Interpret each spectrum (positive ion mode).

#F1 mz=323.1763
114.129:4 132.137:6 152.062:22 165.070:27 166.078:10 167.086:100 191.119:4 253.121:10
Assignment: Likely formula C20H22N2O2 ([M+H]+, ion C20H23N2O2+). Retention time: 4.1 min.
Peak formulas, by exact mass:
- 114.129 C7H16N+
- 165.070 C13H9+
- 167.086 C13H11+
- 191.119 C11H15N2O+
- 253.121 C17H17O2+ loss of C3H6N2
Ranked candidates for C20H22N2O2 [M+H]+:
- 17% 8-benzhydryl-1-oxa-3,8-diazaspiro[4.5]decan-2-one, O=C1NCC2(CCN(C(c3ccccc3)c3ccccc3)CC2)O1
- 83% other

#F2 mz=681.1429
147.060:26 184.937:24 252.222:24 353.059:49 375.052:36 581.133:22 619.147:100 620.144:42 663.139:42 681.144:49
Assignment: [M+Na]+ of C31H30O16; probably Rutarensin, COc1cc2cc(Oc3ccc4ccc(=O)oc4c3)c(=O)oc2cc1OC1OC(COC(=O)CC(C)(O)CC(=O)O)C(O)C(O)C1O or a near isomer. This ion alone may not settle the call. Retention time: 4.0 min.
Peak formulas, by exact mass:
- 619.147 C30H28NaO13+ loss of CH2O3
- 663.139 C31H28NaO15+ loss of H2O
- 681.144 C31H30NaO16+ (precursor)

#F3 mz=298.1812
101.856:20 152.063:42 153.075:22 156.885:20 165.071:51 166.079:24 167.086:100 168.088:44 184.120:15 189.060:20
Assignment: Best ion formula, uncertain: C19H24NO2+. Retention time: 4.3 min.
Peak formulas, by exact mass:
- 165.071 C13H9+
- 167.086 C13H11+

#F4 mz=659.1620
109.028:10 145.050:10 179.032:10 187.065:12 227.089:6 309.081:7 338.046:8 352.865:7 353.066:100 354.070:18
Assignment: [M+H]+ of C31H30O16; probably Rutarensin, COc1cc2cc(Oc3ccc4ccc(=O)oc4c3)c(=O)oc2cc1OC1OC(COC(=O)CC(C)(O)CC(=O)O)C(O)C(O)C1O or a near isomer. Retention time: 3.9 min.
Peak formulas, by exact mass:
- 109.028 C6H5O2+
- 145.050 C6H9O4+
- 227.089 C18H11+
- 309.081 C11H17O10+
- 353.066 C19H13O7+
Ranked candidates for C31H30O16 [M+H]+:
- 79% Rutarensin, COc1cc2cc(Oc3ccc4ccc(=O)oc4c3)c(=O)oc2cc1OC1OC(COC(=O)CC(C)(O)CC(=O)O)C(O)C(O)C1O
- 21% other

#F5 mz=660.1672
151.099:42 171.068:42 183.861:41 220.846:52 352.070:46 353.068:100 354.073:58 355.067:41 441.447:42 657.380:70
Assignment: Best ion formula, uncertain: C31H31O16+. The selected precursor is its M+1 isotope peak. Retention time: 3.5 min.

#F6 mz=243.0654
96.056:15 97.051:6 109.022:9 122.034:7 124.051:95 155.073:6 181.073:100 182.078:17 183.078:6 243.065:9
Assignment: [M+H]+ of C9H11ClN4O2, probably 7-(2-Chloroethyl)theophylline, Cn1c(=O)c2c(ncn2CCCl)n(C)c1=O. Class: Imidazopyrimidines. Retention time: 3.6 min.
Peak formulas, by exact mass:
- 96.056 C4H6N3+
- 122.034 C5H4N3O+
- 181.073 C7H9N4O2+ (*n1cnc2c1c(=O)n(C)c(=O)n2C)
- 243.065 C9H12ClN4O2+ (precursor)
Ranked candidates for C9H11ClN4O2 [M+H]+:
- 82% 7-(2-Chloroethyl)theophylline, Cn1c(=O)c2c(ncn2CCCl)n(C)c1=O
- 18% other

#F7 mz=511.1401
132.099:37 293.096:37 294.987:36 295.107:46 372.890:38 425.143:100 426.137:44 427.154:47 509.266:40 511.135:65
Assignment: Neutral losses: C3H2O3 to 425.143. Retention time: 3.4 min.

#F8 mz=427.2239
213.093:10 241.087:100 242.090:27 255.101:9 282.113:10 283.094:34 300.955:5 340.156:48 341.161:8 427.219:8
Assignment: Tentatively Cc1coc2c(C)c3oc(=O)c(CCC(=O)NCCCN4CCOCC4)c(C)c3cc12 or a related isomer (C24H30N2O5, [M+H]+). Class: Coumarins and derivatives. Retention time: 4.2 min.
Peak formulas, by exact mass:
- 213.093 C14H13O2+
- 241.087 C15H13O3+
- 282.113 C17H16NO3+
- 340.156 C20H22NO4+ loss of C4H9NO
- 427.219 C24H31N2O5+ (precursor)
Ranked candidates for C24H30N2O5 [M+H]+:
- 22% Cc1coc2c(C)c3oc(=O)c(CCC(=O)NCCCN4CCOCC4)c(C)c3cc12
- 15% Cc1oc2cc3oc(=O)c(CCC(=O)NCCCN4CCOCC4)c(C)c3cc2c1C
- 63% other

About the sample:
MS platform: maXis
Method: Bruker maXis qTOF, positive ESI, C18 reversed phase LC-MS/MS
Material: natural product library compound MLS001047529
Run type: standard
Dataset: NIH Natural Products Library
